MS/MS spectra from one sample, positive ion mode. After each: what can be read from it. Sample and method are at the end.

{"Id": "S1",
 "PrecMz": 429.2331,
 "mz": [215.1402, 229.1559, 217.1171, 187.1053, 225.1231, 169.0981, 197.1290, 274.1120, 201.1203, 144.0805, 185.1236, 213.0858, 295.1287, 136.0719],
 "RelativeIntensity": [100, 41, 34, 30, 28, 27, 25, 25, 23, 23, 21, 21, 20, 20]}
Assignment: Best ion formula, uncertain: C19H33N4O7+. A better scan would help confirm this. Estimated probability 0.77. It comes off at 1.8 min.
Peak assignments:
295.1287: C14H19N2O5+
229.1559: C11H21N2O3+
225.1231: C11H17N2O3+
217.1171: C9H17N2O4+
215.1402: C10H19N2O3+
213.0858: C9H13N2O4+
197.1290: C10H17N2O2+
169.0981: C8H13N2O2+
144.0805: C10H10N+
136.0719: C3H10N3O3+

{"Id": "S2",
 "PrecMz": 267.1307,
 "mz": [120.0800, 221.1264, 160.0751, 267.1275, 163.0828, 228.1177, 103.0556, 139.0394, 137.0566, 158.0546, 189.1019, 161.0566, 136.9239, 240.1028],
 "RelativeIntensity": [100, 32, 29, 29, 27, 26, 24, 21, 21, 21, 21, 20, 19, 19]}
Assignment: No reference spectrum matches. Formula candidates: C13H19N2O4+, score 0.26. Neutral losses: CH2O2 to 221.1264. It comes off at 1.9 min.

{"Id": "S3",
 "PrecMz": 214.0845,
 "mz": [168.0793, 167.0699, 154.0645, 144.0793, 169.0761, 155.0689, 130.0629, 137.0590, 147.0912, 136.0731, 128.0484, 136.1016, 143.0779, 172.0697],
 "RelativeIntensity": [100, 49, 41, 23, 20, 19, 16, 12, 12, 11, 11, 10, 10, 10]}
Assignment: C13H12NO2+; most likely C13H11NO2 as [M+H]+. No structure assigned. A better scan would help confirm this. Estimated probability 0.88. It comes off at 2.1 min.
Possible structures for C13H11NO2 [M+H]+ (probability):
5-(1H-indol-3-yl)penta-2,4-dienoic acid, O=C(O)C=CC=Cc1c[nH]c2ccccc12 7%
2-(3H-pyrrolo[1,2-a]indol-3-yl)acetic acid, O=C(O)CC1C=Cn2c1cc1ccccc12 4%
something else 89%
Peak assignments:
168.0793: C12H10N+
154.0645: C11H8N+
144.0793: C10H10N+
137.0590: C8H9O2+
128.0484: C9H6N+

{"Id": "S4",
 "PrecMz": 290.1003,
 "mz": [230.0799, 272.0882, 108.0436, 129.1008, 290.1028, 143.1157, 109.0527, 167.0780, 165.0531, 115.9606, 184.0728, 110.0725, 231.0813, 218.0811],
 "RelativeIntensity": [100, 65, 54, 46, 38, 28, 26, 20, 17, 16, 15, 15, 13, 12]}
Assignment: Best ion formula, uncertain: C15H16NO5+. A better scan would help confirm this. Estimated probability 0.54. It comes off at 2.2 min.
Peak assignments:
290.1028: C15H16NO5+ precursor
230.0799: C13H12NO3+
218.0811: C12H12NO3+
165.0531: C9H9O3+
108.0436: C6H6NO+

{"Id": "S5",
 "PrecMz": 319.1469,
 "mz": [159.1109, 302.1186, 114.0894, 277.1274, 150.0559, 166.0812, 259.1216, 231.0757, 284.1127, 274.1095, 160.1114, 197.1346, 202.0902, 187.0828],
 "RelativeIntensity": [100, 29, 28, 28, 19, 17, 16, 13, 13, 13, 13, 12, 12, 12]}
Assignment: Best ion formula, uncertain: C14H19N6O3+. A better scan would help confirm this. Estimated probability 0.58. It comes off at 2.3 min.
Peak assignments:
284.1127: C14H14N5O2+
277.1274: C13H17N4O3+
259.1216: C13H15N4O2+
231.0757: C12H11N2O3+
187.0828: C6H11N4O3+
150.0559: C8H8NO2+

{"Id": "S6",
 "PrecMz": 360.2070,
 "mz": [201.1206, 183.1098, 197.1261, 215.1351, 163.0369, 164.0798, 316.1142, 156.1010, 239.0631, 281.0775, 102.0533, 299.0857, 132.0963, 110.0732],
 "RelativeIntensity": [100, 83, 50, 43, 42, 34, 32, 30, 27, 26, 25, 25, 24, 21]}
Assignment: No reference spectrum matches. No confident formula. Fragments with one fitting formula: 102.0533 C4H8NO2+. It comes off at 2.5 min.

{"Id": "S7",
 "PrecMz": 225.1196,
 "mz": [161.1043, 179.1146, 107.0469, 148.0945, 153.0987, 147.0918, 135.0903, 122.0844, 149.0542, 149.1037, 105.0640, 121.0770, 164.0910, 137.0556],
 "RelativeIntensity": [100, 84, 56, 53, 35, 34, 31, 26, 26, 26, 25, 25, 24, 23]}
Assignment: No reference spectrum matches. No confident formula. Neutral losses: CH2O2 to 179.1146, CH2O2 + H2O to 161.1043. Fragments with one fitting formula: 105.0640 C3H9N2O2+. It comes off at 2.6 min.

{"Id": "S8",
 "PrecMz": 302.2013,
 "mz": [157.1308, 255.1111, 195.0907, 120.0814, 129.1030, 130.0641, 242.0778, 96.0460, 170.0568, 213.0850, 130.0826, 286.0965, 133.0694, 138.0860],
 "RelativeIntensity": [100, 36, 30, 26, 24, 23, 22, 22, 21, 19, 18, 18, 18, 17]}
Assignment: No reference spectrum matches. No confident formula. Fragments with one fitting formula: 96.0460 C5H6NO+. It comes off at 2.6 min.

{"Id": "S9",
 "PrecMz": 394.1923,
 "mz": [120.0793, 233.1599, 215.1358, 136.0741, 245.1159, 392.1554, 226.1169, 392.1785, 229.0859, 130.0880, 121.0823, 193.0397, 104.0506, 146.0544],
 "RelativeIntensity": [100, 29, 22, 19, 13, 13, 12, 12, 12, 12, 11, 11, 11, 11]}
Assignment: Best ion formula, uncertain: C19H28N3O6+. A better scan would help confirm this. Estimated probability 0.71. It comes off at 2.7 min.
Peak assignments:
229.0859: C14H13O3+
226.1169: C10H16N3O3+
146.0544: C4H8N3O3+
136.0741: C8H10NO+
130.0880: C6H12NO2+
120.0793: C8H10N+
104.0506: C7H6N+

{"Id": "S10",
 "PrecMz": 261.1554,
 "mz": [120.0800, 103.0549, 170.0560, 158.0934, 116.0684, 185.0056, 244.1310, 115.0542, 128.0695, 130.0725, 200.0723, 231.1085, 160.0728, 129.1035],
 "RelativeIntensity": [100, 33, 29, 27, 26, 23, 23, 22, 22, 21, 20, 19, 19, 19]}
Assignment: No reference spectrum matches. Formula candidates: C10H21N4O4+, score 0.90. The first would be C10H20N4O4 as [M+H]+. If C10H21N4O4+: main product ions: 244.1310 C10H18N3O4+, 231.1085 C8H15N4O4+, 160.0728 C5H10N3O3+, 158.0934 C6H12N3O2+, 129.1035 C6H13N2O+, 128.0695 C6H10NO2+, 120.0800 C8H10N+, 103.0549 C8H7+. Neutral losses: NH3 to 244.1310. It comes off at 2.7 min.

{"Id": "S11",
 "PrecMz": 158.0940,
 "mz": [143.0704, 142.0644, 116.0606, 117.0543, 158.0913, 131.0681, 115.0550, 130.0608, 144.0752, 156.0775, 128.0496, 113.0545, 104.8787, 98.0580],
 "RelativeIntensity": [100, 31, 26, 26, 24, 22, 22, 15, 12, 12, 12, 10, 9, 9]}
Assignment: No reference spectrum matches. No confident formula. Fragments with one fitting formula: 117.0543 C5H9O3+. It comes off at 2.7 min.

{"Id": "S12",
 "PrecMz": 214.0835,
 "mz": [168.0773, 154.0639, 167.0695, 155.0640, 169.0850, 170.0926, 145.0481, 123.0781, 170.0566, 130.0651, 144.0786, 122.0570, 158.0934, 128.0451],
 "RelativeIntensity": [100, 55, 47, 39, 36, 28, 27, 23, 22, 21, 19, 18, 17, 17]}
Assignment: Best ion formula, uncertain: C13H12NO2+. A better scan would help confirm this. Much of the strong signal is not assigned to this ion. It comes off at 2.7 min.

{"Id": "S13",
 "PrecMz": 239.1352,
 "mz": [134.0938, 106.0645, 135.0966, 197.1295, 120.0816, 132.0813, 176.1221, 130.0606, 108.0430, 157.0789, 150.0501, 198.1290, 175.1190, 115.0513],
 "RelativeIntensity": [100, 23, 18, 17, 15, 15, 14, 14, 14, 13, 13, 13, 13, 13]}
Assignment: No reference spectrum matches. No confident formula. Neutral losses: CH2O2 + H2O to 175.1190. It comes off at 2.8 min.

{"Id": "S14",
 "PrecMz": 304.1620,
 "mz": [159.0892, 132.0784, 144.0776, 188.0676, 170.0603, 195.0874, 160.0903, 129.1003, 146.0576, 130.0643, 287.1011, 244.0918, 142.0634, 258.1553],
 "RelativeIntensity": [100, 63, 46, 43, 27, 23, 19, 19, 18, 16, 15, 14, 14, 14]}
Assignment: [M+H]+ of C16H21N3O3; a weak lead is Val-trp, CC(C)C(N)C(=O)NC(Cc1c[nH]c2ccccc12)C(=O)O or something close to it. Class: Carboxylic acids and derivatives. A better scan would help confirm this. Estimated probability 0.55. It comes off at 2.8 min.
Possible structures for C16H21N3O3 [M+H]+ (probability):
Val-trp, CC(C)C(N)C(=O)NC(Cc1c[nH]c2ccccc12)C(=O)O 55%
2-(2-aminopentanoylamino)-3-(1H-indol-3-yl)propanoic acid, CCCC(N)C(=O)NC(Cc1c[nH]c2ccccc12)C(=O)O 6%
tryptophylvaline, CC(C)C(NC(=O)C(N)Cc1c[nH]c2ccccc12)C(=O)O 3%
something else 36%
Peak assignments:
170.0603: C11H8NO+
146.0576: C4H8N3O3+
144.0776: C5H10N3O2+
142.0634: C10H8N+
130.0643: C9H8N+

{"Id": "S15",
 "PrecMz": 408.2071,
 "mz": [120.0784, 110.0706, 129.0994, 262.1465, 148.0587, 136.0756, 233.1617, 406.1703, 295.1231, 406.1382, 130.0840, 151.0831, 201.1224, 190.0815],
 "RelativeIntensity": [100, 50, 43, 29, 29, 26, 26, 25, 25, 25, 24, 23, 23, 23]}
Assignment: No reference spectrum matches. No confident formula. Neutral losses: C6H10O4 to 262.1465. It comes off at 2.9 min.

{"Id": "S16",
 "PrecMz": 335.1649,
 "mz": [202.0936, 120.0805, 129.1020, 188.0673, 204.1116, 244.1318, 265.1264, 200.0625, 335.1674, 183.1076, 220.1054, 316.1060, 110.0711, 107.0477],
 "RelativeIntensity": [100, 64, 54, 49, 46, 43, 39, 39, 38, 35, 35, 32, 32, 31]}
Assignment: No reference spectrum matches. No confident formula. It comes off at 2.9 min.

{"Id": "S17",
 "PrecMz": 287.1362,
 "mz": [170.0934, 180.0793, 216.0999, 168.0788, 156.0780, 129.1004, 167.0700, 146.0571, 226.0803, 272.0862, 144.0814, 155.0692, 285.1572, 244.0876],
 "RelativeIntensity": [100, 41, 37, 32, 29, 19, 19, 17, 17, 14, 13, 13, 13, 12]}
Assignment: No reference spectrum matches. Formula candidates: C11H19N4O5+, score 0.11. It comes off at 2.9 min.

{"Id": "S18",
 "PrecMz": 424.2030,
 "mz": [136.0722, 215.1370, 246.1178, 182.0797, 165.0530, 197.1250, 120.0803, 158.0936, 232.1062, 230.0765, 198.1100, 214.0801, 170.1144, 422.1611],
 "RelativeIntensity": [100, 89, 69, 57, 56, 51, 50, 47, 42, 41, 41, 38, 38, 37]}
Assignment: Best ion formula, uncertain: C20H30N3O7+. A better scan would help confirm this. Estimated probability 0.61. It comes off at 2.9 min.
Possible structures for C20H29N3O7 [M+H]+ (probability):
Glu-Leu-Tyr, CC(C)CC(NC(=O)C(N)CCC(=O)O)C(=O)NC(Cc1ccc(O)cc1)C(=O)O 16%
Glu-Ile-Tyr, CCC(C)C(NC(=O)C(N)CCC(=O)O)C(=O)NC(Cc1ccc(O)cc1)C(=O)O 6%
Leu-Glu-Tyr, CC(C)CC(N)C(=O)NC(CCC(=O)O)C(=O)NC(Cc1ccc(O)cc1)C(=O)O 5%
something else 73%
Peak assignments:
232.1062: C12H14N3O2+
230.0765: C8H12N3O5+
215.1370: C10H19N2O3+
198.1100: C5H16N3O5+
182.0797: C9H12NO3+
136.0722: C3H10N3O3+
120.0803: C8H10N+

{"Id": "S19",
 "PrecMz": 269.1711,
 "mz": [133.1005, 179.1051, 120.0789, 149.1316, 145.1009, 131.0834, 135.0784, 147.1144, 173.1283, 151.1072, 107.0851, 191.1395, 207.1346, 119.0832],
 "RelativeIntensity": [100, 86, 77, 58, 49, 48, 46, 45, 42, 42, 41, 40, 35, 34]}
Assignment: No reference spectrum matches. No confident formula. It comes off at 2.9 min.

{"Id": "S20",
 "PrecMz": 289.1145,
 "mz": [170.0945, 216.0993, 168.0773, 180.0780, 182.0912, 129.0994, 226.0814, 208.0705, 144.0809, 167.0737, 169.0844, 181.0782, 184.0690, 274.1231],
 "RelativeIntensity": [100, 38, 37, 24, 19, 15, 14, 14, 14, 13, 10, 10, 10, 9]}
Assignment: C15H17N2O4+; most likely C15H16N2O4 as [M+H]+. No structure assigned. A better scan would help confirm this. Estimated probability 0.88. It comes off at 2.9 min.
Possible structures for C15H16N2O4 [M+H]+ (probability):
O=C(O)CCC1NC(C(=O)O)Cc2c1[nH]c1ccccc21 39%
O=C(O)CCC1(C(=O)O)NCCc2c1[nH]c1ccccc21 7%
something else 54%
Peak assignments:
181.0782: C12H9N2+
169.0844: C9H13O3+
144.0809: C10H10N+

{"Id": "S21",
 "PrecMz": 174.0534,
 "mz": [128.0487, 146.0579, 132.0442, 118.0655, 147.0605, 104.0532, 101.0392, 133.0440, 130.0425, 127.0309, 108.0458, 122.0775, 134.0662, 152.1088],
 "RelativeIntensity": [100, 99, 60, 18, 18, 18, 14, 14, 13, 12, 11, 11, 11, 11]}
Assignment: C10H8NO2+; most likely C10H7NO2 as [M+H]+. No structure assigned. A better scan would help confirm this. Estimated probability 0.91. It comes off at 3.0 min.
Possible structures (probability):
1-Nitroso-2-naphthol, O=Nc1c(O)ccc2ccccc12 as [M+H]+ 7%
(2-oxo-2,3-dihydro-1H-indol-3-yl)acetic acid, O=C(O)CC1C(O)=Nc2ccccc21 as [M+H-H2O]+ 6%
2-quinolinecarboxylic acid, O=C(O)c1ccc2ccccc2n1 as [M+H]+ 4%
something else 83%
Peak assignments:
132.0442: C8H6NO+
128.0487: C9H6N+
118.0655: C8H8N+
108.0458: C6H6NO+
101.0392: C8H5+

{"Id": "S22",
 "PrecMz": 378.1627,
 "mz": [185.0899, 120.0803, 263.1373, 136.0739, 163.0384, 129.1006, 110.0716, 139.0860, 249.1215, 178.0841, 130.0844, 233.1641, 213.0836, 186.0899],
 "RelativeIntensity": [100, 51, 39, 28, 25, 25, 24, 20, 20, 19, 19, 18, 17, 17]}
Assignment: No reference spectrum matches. No confident formula. Neutral losses: C5H7NO3 to 249.1215. It comes off at 3.1 min.

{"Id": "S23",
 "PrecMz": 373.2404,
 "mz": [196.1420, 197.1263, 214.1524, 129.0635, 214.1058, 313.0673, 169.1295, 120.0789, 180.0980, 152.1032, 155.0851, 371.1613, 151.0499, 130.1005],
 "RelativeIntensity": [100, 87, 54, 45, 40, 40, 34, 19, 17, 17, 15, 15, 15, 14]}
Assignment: C17H33N4O5+; most likely C17H32N4O5 as [M+H]+. No structure assigned. A better scan would help confirm this. Estimated probability 0.74. It comes off at 3.1 min.
Peak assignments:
180.0980: C5H14N3O4+
155.0851: C12H11+
152.1032: C4H14N3O3+
151.0499: C7H7N2O2+

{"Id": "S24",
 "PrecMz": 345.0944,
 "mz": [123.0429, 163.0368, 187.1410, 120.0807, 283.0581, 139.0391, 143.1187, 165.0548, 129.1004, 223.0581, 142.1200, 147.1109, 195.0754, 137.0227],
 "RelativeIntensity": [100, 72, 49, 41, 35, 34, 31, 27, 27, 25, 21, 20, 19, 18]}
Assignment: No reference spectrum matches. Formula candidates: C14H21N2O4S2+, score 0.21. It comes off at 3.1 min.

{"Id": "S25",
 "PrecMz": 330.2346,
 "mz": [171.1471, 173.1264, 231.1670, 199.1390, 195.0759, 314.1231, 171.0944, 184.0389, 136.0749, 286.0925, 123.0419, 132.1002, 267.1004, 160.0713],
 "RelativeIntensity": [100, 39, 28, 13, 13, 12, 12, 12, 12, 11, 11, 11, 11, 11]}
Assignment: Best ion formula, uncertain: C16H32N3O4+. A better scan would help confirm this. Much of the strong signal is not assigned to this ion. It comes off at 3.2 min.

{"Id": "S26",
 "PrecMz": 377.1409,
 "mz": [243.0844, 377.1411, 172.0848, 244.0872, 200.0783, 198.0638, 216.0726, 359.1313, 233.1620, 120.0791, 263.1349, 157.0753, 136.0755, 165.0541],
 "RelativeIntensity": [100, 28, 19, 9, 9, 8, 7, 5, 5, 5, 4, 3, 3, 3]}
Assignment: [M+H]+ of C17H20N4O6; best candidate, uncertain: Riboflavin, Cc1cc2nc3c(=O)[nH]c(=O)nc-3n(CC(O)C(O)C(O)CO)c2cc1C. Class: Pteridines and derivatives. A better scan would help confirm this. Estimated probability 0.67. It comes off at 3.2 min.
Possible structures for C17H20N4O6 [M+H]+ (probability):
Riboflavin, Cc1cc2nc3c(=O)[nH]c(=O)nc-3n(CC(O)C(O)C(O)CO)c2cc1C 67%
Cc1cc2nc(-c3nnco3)c(=O)n(CC(O)C(O)C(O)CO)c2cc1C 7%
Cc1cc2nc3[nH]c(=O)n(CC(O)C(O)C(O)CO)c(=O)c3nc2cc1C 4%
something else 22%
Peak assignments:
359.1313: C17H19N4O5+
243.0844: C11H15O6+
120.0791: C8H10N+

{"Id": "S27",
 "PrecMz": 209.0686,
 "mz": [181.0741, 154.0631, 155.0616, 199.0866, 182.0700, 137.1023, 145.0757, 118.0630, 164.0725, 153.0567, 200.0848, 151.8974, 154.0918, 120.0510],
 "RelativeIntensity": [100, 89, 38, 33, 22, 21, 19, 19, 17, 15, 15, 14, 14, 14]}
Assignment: Best ion formula, uncertain: C13H9N2O+. A better scan would help confirm this. Much of the strong signal is not assigned to this ion. It comes off at 3.2 min.

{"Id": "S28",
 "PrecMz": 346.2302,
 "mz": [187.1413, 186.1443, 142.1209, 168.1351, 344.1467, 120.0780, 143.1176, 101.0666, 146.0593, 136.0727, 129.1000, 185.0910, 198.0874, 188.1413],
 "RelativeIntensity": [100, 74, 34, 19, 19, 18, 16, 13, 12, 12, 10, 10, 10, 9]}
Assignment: Composition C16H32N3O5+; not identified further. A better scan would help confirm this. Much of the strong signal is not assigned to this ion. It comes off at 3.3 min.

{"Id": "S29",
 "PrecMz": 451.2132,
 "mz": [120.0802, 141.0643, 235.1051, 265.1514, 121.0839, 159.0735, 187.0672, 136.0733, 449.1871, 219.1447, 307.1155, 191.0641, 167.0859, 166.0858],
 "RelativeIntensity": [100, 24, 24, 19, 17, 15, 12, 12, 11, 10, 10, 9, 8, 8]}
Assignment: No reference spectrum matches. No confident formula. It comes off at 3.3 min.

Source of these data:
Sample origin: Homo sapiens
Acquired on: maXis
Study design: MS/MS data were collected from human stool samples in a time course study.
Material: stool
Method: maXis instrument, MS/MS
Dataset: Human Stool Study from Human Stool
MassIVE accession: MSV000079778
